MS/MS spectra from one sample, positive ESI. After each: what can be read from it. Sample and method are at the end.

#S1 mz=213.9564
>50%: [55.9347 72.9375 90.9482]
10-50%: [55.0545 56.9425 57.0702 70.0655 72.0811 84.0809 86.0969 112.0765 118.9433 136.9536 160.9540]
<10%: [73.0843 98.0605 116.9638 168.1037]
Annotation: Likely iron adduct ion: FeC6H6O5+. Estimated probability 0.88. tR 39 s.

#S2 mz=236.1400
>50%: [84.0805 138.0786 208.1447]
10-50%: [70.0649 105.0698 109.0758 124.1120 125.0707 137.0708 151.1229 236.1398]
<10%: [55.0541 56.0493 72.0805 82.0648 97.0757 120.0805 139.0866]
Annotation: Ion formula probably C12H18N3O2+. The call may need more than this one scan. Estimated probability 0.79. tR 41 s.
Assigned peaks: 55.0541: C4H7+ | 56.0493: C3H6N+ | 70.0649: C4H8N+ | 72.0805: C4H10N+ | 82.0648: C5H8N+ | 84.0805: C5H10N+ | 97.0757: C5H9N2+ | 105.0698: C8H9+ | 109.0758: C6H9N2+ | 120.0805: C8H10N+ | 124.1120: C8H14N+ | 125.0707: C6H9N2O+ | 137.0708: C7H9N2O+ loss of C5H9NO | 138.0786: C7H10N2O+• | 139.0866: C7H11N2O+ loss of C5H7NO | 151.1229: C9H15N2+ loss of C3H3NO2 | 208.1447: C11H18N3O+ loss of CO | 236.1398: precursor

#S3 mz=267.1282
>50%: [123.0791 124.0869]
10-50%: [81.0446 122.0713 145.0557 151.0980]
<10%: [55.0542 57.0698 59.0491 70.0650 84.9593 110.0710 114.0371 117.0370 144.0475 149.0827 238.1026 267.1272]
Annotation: Ion formula probably C12H19N4OS+. Estimated probability 0.83. tR 42 s.
Assigned peaks: 57.0698: C4H9+ | 70.0650: C4H8N+ | 81.0446: C4H5N2+ | 114.0371: C5H8NS+ | 122.0713: C6H8N3+ | 123.0791: C6H9N3+• | 124.0869: C6H10N3+ | 144.0475: C6H10NOS+ | 151.0980: C7H11N4+ | 267.1272: precursor

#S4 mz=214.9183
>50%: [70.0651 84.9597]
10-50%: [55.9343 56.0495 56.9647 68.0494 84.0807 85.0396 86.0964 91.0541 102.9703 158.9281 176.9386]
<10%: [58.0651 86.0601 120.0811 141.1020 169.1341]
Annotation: Reads as inorganic or metal-containing ion. This scan alone may not settle the call. Estimated probability 0.78. tR 43 s.

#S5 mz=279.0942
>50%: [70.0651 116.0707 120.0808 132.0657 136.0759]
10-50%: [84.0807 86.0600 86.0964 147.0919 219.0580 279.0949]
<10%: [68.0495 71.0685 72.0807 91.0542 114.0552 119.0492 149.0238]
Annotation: By mass alone: 147.0919 C9H11N2+, 136.0759 C8H10NO+, 132.0657 C5H10NO3+, 120.0808 C8H10N+, 116.0707 C5H10NO2+, 91.0542 C7H7+, 86.0964 C5H12N+, 86.0600 C4H8NO+, 84.0807 C5H10N+, 72.0807 C4H10N+, 70.0651 C4H8N+, 68.0495 C4H6N+. Possible markers: 136.0759 (tyrosine immonium), 120.0808 (phenylalanine immonium), 70.0651 (proline immonium). Tentative formulas, best first: C8H15N4O7+, score 0.49. tR 50 s.

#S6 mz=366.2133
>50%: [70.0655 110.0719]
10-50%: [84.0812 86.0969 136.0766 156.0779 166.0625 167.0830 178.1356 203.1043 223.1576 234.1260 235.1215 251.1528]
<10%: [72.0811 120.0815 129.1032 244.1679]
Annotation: Tentatively CCC(C)C(N)C(=O)NC(Cc1cnc[nH]1)C(=O)N1CCCC1C(=O)O or a related isomer (C17H27N5O4, [M+H]+). Estimated probability 0.50. tR 50 s.
Assigned peaks: 70.0655: C4H8N+ | 72.0811: C4H10N+ | 84.0812: C5H10N+ | 86.0969: C5H12N+ | 110.0719: C5H8N3+ | 120.0815: C8H10N+ | 136.0766: C8H10NO+ | 166.0625: C9H10O3+• | 178.1356: C12H18O+• | 203.1043: C11H13N3O+•
Candidates for C17H27N5O4 [M+H]+, with the chance of each: CC(C)CC(N)C(=O)NC(Cc1cnc[nH]1)C(=O)N1CCCC1C(=O)O: 0.08 | CCC(C)C(N)C(=O)NC(Cc1cnc[nH]1)C(=O)N1CCCC1C(=O)O: 0.06 | none of these: 0.86

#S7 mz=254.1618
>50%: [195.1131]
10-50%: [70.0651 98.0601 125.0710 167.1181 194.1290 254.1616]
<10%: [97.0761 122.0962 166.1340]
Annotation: Tentatively Verpacamide A, NC(N)=NCCCC1NC(=O)C2CCCN2C1=O or a related isomer (C11H19N5O2, [M+H]+). Class: Carboxylic acids and derivatives. Estimated probability 0.59. tR 51 s.
Assigned peaks: 70.0651: C4H8N+ | 98.0601: C5H8NO+ | 125.0710: C6H9N2O+ | 167.1181: C9H15N2O+ loss of C2H5N3O | 194.1290: C10H16N3O+ loss of CH4N2O | 195.1131: C10H15N2O2+ loss of CH5N3 | 254.1616: precursor
Candidates for C11H19N5O2 [M+H]+, with the chance of each: Verpacamide A, NC(N)=NCCCC1NC(=O)C2CCCN2C1=O: 0.59 | none of these: 0.41

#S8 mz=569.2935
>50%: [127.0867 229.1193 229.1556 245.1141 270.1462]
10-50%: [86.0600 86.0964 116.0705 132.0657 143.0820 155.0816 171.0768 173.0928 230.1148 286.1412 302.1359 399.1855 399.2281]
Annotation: Ion formula probably C25H41N6O9+. The call may need more than this one scan. Estimated probability 0.72. tR 51 s.
Assigned peaks: 86.0600: C4H8NO+ | 86.0964: C5H12N+ | 116.0705: C5H10NO2+ | 127.0867: C6H11N2O+ | 132.0657: C5H10NO3+ | 143.0820: C6H11N2O2+ | 155.0816: C7H11N2O2+ | 171.0768: C7H11N2O3+ | 173.0928: C7H13N2O3+ | 229.1193: C11H13N6+ | 270.1462: C14H22O5+• | 286.1412: C14H22O6+• | 302.1359: C14H22O7+• | 399.2281: C23H31N2O4+

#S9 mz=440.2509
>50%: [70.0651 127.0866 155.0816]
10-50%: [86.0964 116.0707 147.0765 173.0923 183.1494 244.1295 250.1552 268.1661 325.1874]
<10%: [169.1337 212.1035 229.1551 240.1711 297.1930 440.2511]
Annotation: Tentatively CC(C)CC(NC(=O)C1CCCN1C(=O)CN)C(=O)NCC(=O)N1CCCC1C(=O)O or a related isomer (C20H33N5O6, [M+H]+). Estimated probability 0.52. tR 52 s.
Assigned peaks: 70.0651: C4H8N+ | 86.0964: C5H12N+ | 116.0707: C5H10NO2+ | 127.0866: C6H11N2O+ | 147.0765: C5H11N2O3+ | 155.0816: C7H11N2O2+ | 169.1337: C9H17N2O+ | 173.0923: C7H13N2O3+ | 183.1494: C10H19N2O+ | 212.1035: C9H14N3O3+ | 229.1551: C11H21N2O3+ | 240.1711: C12H22N3O2+ | 244.1295: C10H18N3O4+ | 250.1552: C13H20N3O2+ | 268.1661: C13H22N3O3+ | 325.1874: C15H25N4O4+ | 440.2511: precursor
Candidates for C20H33N5O6 [M+H]+, with the chance of each: CC(C)CC(NC(=O)C1CCCN1C(=O)CN)C(=O)NCC(=O)N1CCCC1C(=O)O: 0.33 | CCC(C)C(NC(=O)C1CCCN1C(=O)CN)C(=O)NCC(=O)N1CCCC1C(=O)O: 0.14 | none of these: 0.53

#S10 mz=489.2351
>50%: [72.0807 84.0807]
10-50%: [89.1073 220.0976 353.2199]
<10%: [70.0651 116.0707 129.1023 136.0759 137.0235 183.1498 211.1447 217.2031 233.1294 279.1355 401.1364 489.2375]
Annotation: Likely Cepaciachelin, NCCCCNC(=O)C(CCCCNC(=O)c1cccc(O)c1O)NC(=O)c1cccc(O)c1O (C24H32N4O7, [M+H]+). Estimated probability 0.73. tR 53 s.
Assigned peaks: 70.0651: C4H8N+ | 72.0807: C4H10N+ | 84.0807: C5H10N+ | 89.1073: C4H13N2+ | 129.1023: C6H13N2O+ | 136.0759: C8H10NO+ | 137.0235: C7H5O3+ | 183.1498: C10H19N2O+ | 217.2031: C10H25N4O+ | 220.0976: C12H14NO3+ | 489.2375: precursor
Candidates for C24H32N4O7 [M+H]+, with the chance of each: Cepaciachelin, NCCCCNC(=O)C(CCCCNC(=O)c1cccc(O)c1O)NC(=O)c1cccc(O)c1O: 0.73 | none of these: 0.27

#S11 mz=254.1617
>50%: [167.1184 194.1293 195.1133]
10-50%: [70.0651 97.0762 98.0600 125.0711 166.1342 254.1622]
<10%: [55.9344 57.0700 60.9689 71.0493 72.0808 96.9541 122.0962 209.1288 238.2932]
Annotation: Tentatively Verpacamide A, NC(N)=NCCCC1NC(=O)C2CCCN2C1=O or a related isomer (C11H19N5O2, [M+H]+). Class: Carboxylic acids and derivatives. Estimated probability 0.67. tR 75 s.
Assigned peaks: 57.0700: C4H9+ | 70.0651: C4H8N+ | 97.0762: C5H9N2+ | 98.0600: C5H8NO+ | 122.0962: C8H12N+ | 125.0711: C6H9N2O+ | 166.1342: C9H16N3+ loss of C2H4N2O2 | 167.1184: C9H15N2O+ loss of C2H5N3O | 194.1293: C10H16N3O+ loss of CH4N2O | 195.1133: C10H15N2O2+ loss of CH5N3 | 254.1622: precursor
Candidates for C11H19N5O2 [M+H]+, with the chance of each: Verpacamide A, NC(N)=NCCCC1NC(=O)C2CCCN2C1=O: 0.67 | none of these: 0.33

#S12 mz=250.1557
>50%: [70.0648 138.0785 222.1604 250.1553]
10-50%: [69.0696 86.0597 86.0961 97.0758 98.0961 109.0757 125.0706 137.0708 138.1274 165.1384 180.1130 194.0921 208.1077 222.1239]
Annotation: Ion formula probably C13H20N3O2+. Estimated probability 0.59. tR 80 s.
Assigned peaks: 69.0696: C5H9+ | 70.0648: C4H8N+ | 86.0597: C4H8NO+ | 86.0961: C5H12N+ | 97.0758: C5H9N2+ | 98.0961: C6H12N+ | 109.0757: C6H9N2+ | 125.0706: C6H9N2O+ | 137.0708: C7H9N2O+ | 138.0785: C7H10N2O+• | 138.1274: C9H16N+ | 165.1384: C10H17N2+ loss of C3H3NO2 | 180.1130: C9H14N3O+ loss of C4H6O | 194.0921: C9H12N3O2+ loss of C4H8 | 208.1077: C10H14N3O2+ loss of C3H6 | 222.1239: C11H16N3O2+ loss of C2H4 | 222.1604: C12H20N3O+ loss of CO | 250.1553: precursor

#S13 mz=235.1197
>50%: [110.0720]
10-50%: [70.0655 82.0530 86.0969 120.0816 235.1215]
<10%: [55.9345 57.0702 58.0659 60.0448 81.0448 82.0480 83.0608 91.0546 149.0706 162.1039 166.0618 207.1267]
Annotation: Likely Cyclo(his-pro), O=C1C(Cc2cnc[nH]2)N=C(O)C2CCCN12 (C11H14N4O2, [M+H]+). Class: Carboxylic acids and derivatives. Estimated probability 0.82. tR 88 s.
Assigned peaks: 57.0702: C4H9+ | 70.0655: C4H8N+ pyrrolinium (proline/pyrrolidine immonium) | 81.0448: C4H5N2+ | 86.0969: C5H12N+ | 91.0546: C7H7+ | 110.0720: C5H8N3+ histidine immonium | 120.0816: C8H10N+ | 235.1215: precursor
Candidates for C11H14N4O2 [M+H]+, with the chance of each: Cyclo(his-pro), O=C1C(Cc2cnc[nH]2)N=C(O)C2CCCN12: 0.82 | none of these: 0.18

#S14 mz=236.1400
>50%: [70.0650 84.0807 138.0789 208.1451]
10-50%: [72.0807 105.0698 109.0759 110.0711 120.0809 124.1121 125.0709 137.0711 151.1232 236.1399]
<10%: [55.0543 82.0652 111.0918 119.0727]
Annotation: Ion formula probably C12H18N3O2+. The call may need more than this one scan. Estimated probability 0.75. tR 108 s.
Assigned peaks: 55.0543: C4H7+ | 70.0650: C4H8N+ | 72.0807: C4H10N+ | 82.0652: C5H8N+ | 84.0807: C5H10N+ | 105.0698: C8H9+ | 109.0759: C6H9N2+ | 110.0711: C5H8N3+ | 111.0918: C6H11N2+ | 120.0809: C8H10N+ | 124.1121: C8H14N+ | 125.0709: C6H9N2O+ | 137.0711: C7H9N2O+ loss of C5H9NO | 138.0789: C7H10N2O+• | 151.1232: C9H15N2+ loss of C3H3NO2 | 208.1451: C11H18N3O+ loss of CO | 236.1399: precursor

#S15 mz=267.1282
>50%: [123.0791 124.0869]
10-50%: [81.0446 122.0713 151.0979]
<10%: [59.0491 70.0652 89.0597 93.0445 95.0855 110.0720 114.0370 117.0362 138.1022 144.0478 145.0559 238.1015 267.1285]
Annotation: Ion formula probably C12H19N4OS+. Estimated probability 0.83. tR 122 s.
Assigned peaks: 59.0491: C3H7O+ | 70.0652: C4H8N+ | 81.0446: C4H5N2+ | 114.0370: C5H8NS+ | 122.0713: C6H8N3+ | 123.0791: C6H9N3+• | 124.0869: C6H10N3+ | 144.0478: C6H10NOS+ | 151.0979: C7H11N4+ | 238.1015: C11H16N3OS+ loss of CH3N | 267.1285: precursor

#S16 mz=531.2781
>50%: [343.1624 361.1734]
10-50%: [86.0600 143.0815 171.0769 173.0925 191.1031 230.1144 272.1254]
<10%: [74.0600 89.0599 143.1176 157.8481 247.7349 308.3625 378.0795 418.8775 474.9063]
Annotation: C22H39N6O9+; most likely C22H38N6O9 as [M+H]+. No structure assigned. Estimated probability 0.86. tR 141 s.
Assigned peaks: 74.0600: C3H8NO+ | 86.0600: C4H8NO+ | 89.0599: C4H9O2+ | 143.0815: C6H11N2O2+ | 143.1176: C7H15N2O+ | 171.0769: C7H11N2O3+ | 173.0925: C7H13N2O3+ | 272.1254: C13H20O6+• | 343.1624: C16H25NO7+• | 361.1734: C16H27NO8+•

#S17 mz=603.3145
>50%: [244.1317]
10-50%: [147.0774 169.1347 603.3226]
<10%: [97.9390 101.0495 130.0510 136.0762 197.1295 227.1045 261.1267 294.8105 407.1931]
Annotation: [M+H]+ of C29H42N6O8; probably CC(C)C(N)C(=O)N1CCCC1C(=O)NC(Cc1ccc(O)cc1)C(=O)N1CCCC1C(=O)NC(CCC(N)=O)C(=O)O or a near isomer. Estimated probability 0.77. tR 165 s.
Assigned peaks: 136.0762: C8H10NO+ | 227.1045: C11H11N6+ | 244.1317: C13H16N4O+• | 261.1267: C19H17O+ | 407.1931: C19H27N4O6+
Candidates for C29H42N6O8 [M+H]+, with the chance of each: CC(C)C(N)C(=O)N1CCCC1C(=O)NC(Cc1ccc(O)cc1)C(=O)N1CCCC1C(=O)NC(CCC(N)=O)C(=O)O: 0.77 | none of these: 0.23

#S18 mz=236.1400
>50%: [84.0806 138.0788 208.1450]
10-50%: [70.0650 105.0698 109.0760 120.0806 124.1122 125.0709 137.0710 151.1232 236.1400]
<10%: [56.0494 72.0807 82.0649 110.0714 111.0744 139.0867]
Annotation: Ion formula C12H18N3O2+; adduct and structure open. This scan alone may not settle the call. Estimated probability 0.94. tR 170 s.
Assigned peaks: 56.0494: C3H6N+ | 70.0650: C4H8N+ | 72.0807: C4H10N+ | 82.0649: C5H8N+ | 84.0806: C5H10N+ | 105.0698: C8H9+ | 109.0760: C6H9N2+ | 110.0714: C5H8N3+ | 120.0806: C8H10N+ | 124.1122: C8H14N+ | 125.0709: C6H9N2O+ | 137.0710: C7H9N2O+ loss of C5H9NO | 138.0788: C7H10N2O+• | 139.0867: C7H11N2O+ loss of C5H7NO | 151.1232: C9H15N2+ loss of C3H3NO2 | 208.1450: C11H18N3O+ loss of CO | 236.1400: precursor

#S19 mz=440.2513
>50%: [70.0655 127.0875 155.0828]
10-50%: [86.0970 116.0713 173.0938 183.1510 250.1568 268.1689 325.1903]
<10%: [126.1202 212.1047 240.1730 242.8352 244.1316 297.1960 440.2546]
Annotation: Tentatively CC(C)CC(NC(=O)C1CCCN1C(=O)CN)C(=O)NCC(=O)N1CCCC1C(=O)O or a related isomer (C20H33N5O6, [M+H]+). Estimated probability 0.52. tR 176 s.
Assigned peaks: 70.0655: C4H8N+ | 86.0970: C5H12N+ | 116.0713: C5H10NO2+ | 127.0875: C6H11N2O+ | 173.0938: C10H11N3+• | 250.1568: C15H22O3+• | 268.1689: C18H22NO+ | 297.1960: C19H25N2O+ | 325.1903: C18H23N5O+• | 440.2546: precursor
Candidates for C20H33N5O6 [M+H]+, with the chance of each: CC(C)CC(NC(=O)C1CCCN1C(=O)CN)C(=O)NCC(=O)N1CCCC1C(=O)O: 0.33 | CCC(C)C(NC(=O)C1CCCN1C(=O)CN)C(=O)NCC(=O)N1CCCC1C(=O)O: 0.14 | none of these: 0.53

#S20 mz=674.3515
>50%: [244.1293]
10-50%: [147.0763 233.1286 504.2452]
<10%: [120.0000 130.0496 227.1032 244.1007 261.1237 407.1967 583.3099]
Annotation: Tentatively CC(N)C(=O)NC(C(=O)N1CCCC1C(=O)NC(Cc1ccc(O)cc1)C(=O)N1CCCC1C(=O)NC(CCC(N)=O)C(=O)O)C(C)C or a related isomer (C32H47N7O9, [M+H]+). Estimated probability 0.51. tR 180 s.
Assigned peaks: 130.0496: C5H8NO3+ | 147.0763: C5H11N2O3+ | 233.1286: C13H17N2O2+ | 244.1293: C10H18N3O4+ | 261.1237: C14H17N2O3+ | 504.2452: C24H34N5O7+
Candidates for C32H47N7O9 [M+H]+, with the chance of each: CC(N)C(=O)NC(C(=O)N1CCCC1C(=O)NC(Cc1ccc(O)cc1)C(=O)N1CCCC1C(=O)NC(CCC(N)=O)C(=O)O)C(C)C: 0.51 | none of these: 0.49

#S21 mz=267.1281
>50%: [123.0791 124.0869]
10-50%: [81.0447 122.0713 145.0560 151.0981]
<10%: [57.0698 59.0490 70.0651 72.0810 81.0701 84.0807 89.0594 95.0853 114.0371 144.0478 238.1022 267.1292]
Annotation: Ion formula probably C12H19N4OS+. Estimated probability 0.83. tR 214 s.
Assigned peaks: 59.0490: C3H7O+ | 70.0651: C4H8N+ | 81.0447: C4H5N2+ | 122.0713: C6H8N3+ | 123.0791: C6H9N3+• | 124.0869: C6H10N3+ | 144.0478: C6H10NOS+ | 151.0981: C7H11N4+ | 267.1292: precursor

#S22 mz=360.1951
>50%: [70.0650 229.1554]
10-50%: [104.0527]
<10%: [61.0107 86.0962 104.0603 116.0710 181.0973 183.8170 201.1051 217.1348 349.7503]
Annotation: C16H30N3O4S+; most likely C16H29N3O4S as [M+H]+. No structure assigned. Estimated probability 0.89. tR 215 s.
Assigned peaks: 61.0107: C2H5S+ | 70.0650: C4H8N+ | 86.0962: C5H12N+ | 104.0527: C4H10NS+ | 201.1051: C9H17N2OS+ | 229.1554: C11H21N2O3+
Candidates for C16H29N3O4S [M+H]+, with the chance of each: Met-Pro-Leu, CSCCC(N)C(=O)N1CCCC1C(=O)NC(CC(C)C)C(=O)O: 0.20 | Met-Pro-Ile, CCC(C)C(NC(=O)C1CCCN1C(=O)C(N)CCSC)C(=O)O: 0.17 | none of these: 0.63

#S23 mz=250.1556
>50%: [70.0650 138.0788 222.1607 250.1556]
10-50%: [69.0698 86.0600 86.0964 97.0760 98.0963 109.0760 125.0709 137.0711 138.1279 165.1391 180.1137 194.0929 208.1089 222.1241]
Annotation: Ion formula probably C13H20N3O2+. Estimated probability 0.59. tR 218 s.
Assigned peaks: 69.0698: C5H9+ | 70.0650: C4H8N+ | 86.0600: C4H8NO+ | 86.0964: C5H12N+ | 97.0760: C5H9N2+ | 98.0963: C6H12N+ | 109.0760: C6H9N2+ | 125.0709: C6H9N2O+ | 137.0711: C7H9N2O+ | 138.0788: C7H10N2O+• | 138.1279: C9H16N+ | 165.1391: C10H17N2+ loss of C3H3NO2 | 180.1137: C9H14N3O+ loss of C4H6O | 194.0929: C9H12N3O2+ loss of C4H8 | 208.1089: C10H14N3O2+ loss of C3H6 | 222.1241: C11H16N3O2+ loss of C2H4 | 222.1607: C12H20N3O+ loss of CO | 250.1556: precursor

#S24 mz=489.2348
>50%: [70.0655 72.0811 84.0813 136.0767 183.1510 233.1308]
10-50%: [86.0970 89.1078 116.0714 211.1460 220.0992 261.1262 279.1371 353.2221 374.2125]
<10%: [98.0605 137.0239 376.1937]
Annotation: Tentatively Cepaciachelin, NCCCCNC(=O)C(CCCCNC(=O)c1cccc(O)c1O)NC(=O)c1cccc(O)c1O (C24H32N4O7, [M+H]+). Class: Benzene and substituted derivatives. This scan alone may not settle the call. Estimated probability 0.68. tR 228 s.
Assigned peaks: 70.0655: C4H8N+ | 72.0811: C4H10N+ | 84.0813: C5H10N+ | 86.0970: C5H12N+ | 89.1078: C4H13N2+ | 98.0605: C5H8NO+ | 116.0714: C5H10NO2+ | 137.0239: C7H5O3+ | 220.0992: C15H12N2+• | 261.1262: C17H15N3+• | 279.1371: C19H19O2+ | 353.2221: C22H29N2O2+
Candidates for C24H32N4O7 [M+H]+, with the chance of each: Cepaciachelin, NCCCCNC(=O)C(CCCCNC(=O)c1cccc(O)c1O)NC(=O)c1cccc(O)c1O: 0.68 | none of these: 0.32

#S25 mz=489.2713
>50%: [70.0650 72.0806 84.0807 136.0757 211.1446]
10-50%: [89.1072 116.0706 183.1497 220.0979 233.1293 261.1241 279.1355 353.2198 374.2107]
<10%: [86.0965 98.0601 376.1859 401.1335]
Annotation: Tentatively CC(C)CC(N)C(=O)N1CCCC1C(=O)NC(Cc1ccc(O)cc1)C(=O)N1CCCC1C(=O)O or a related isomer (C25H36N4O6, [M+H]+). Class: Polypeptides. This scan alone may not settle the call. Estimated probability 0.51. tR 229 s.
Assigned peaks: 70.0650: C4H8N+ | 72.0806: C4H10N+ | 84.0807: C5H10N+ | 86.0965: C5H12N+ | 89.1072: C4H13N2+ | 98.0601: C5H8NO+ | 116.0706: C5H10NO2+ | 136.0757: C8H10NO+ | 183.1497: C10H19N2O+ | 211.1446: C11H19N2O2+ | 233.1293: C13H17N2O2+ | 261.1241: C14H17N2O3+ | 279.1355: C17H17N3O+• | 353.2198: C19H31NO5+• | 374.2107: C23H26N4O+• | 376.1859: C19H26N3O5+

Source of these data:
Mass spectrometer: Orbitrap ID-X
Run type: blank
Method: Orbitrap ID-X LC-MS/MS
Project: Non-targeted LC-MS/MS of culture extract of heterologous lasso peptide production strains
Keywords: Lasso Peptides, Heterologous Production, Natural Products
